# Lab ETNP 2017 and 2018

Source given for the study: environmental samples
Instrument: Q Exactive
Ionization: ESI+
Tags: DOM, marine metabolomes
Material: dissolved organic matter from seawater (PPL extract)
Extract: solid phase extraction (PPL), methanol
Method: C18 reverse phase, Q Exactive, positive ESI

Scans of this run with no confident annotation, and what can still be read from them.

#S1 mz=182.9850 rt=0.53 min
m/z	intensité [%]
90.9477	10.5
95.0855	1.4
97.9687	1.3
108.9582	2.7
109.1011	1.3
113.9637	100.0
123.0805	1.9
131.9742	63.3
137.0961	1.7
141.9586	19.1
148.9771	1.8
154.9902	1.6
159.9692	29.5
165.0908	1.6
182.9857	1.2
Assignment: Likely inorganic or metal-containing ion. Confidence 0.80.

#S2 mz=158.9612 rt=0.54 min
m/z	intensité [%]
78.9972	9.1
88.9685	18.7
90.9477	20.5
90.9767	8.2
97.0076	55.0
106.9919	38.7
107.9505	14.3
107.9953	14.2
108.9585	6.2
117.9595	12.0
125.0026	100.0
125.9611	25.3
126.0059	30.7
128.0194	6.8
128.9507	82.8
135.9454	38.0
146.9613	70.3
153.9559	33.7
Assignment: Probably not a sample metabolite as such: iron adduct ion, FeC3H5NO3+. Confidence 0.97.

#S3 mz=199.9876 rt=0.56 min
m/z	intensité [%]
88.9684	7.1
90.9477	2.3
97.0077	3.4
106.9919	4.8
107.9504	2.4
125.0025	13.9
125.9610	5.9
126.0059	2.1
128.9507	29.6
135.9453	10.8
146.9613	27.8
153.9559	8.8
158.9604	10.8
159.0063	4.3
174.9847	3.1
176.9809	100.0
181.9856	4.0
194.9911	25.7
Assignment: Likely inorganic or metal-containing ion. Confidence 0.80.

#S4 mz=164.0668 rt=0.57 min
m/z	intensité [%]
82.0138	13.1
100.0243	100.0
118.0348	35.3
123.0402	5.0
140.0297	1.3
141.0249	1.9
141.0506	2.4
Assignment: Probably not a sample metabolite as such: magnesium adduct ion, MgC6H10N3O+. Confidence 0.56.

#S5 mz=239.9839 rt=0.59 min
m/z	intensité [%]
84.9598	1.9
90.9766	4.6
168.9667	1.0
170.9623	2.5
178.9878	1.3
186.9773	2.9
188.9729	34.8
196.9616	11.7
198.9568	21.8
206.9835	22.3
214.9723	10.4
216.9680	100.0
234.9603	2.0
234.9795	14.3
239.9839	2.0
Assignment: Likely inorganic or metal-containing ion. Confidence 0.80.

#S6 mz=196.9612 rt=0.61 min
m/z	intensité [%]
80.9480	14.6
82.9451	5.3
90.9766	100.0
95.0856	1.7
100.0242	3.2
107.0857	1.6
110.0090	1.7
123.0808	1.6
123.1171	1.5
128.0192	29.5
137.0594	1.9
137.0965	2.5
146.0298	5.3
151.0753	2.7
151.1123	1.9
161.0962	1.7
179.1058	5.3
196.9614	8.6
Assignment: Likely inorganic or metal-containing ion. A better scan would help confirm this. Confidence 0.78.

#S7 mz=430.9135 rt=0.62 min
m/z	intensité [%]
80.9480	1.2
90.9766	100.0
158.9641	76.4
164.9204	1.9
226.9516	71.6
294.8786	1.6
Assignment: Probably not a sample metabolite as such: salt cluster ion, C6H6O12Na7+. Confidence 0.84.

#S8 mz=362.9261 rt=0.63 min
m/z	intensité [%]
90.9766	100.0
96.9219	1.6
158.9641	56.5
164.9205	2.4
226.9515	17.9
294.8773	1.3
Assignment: Probably not a sample metabolite as such: salt cluster ion, C5H5O10Na6+. Confidence 0.94.
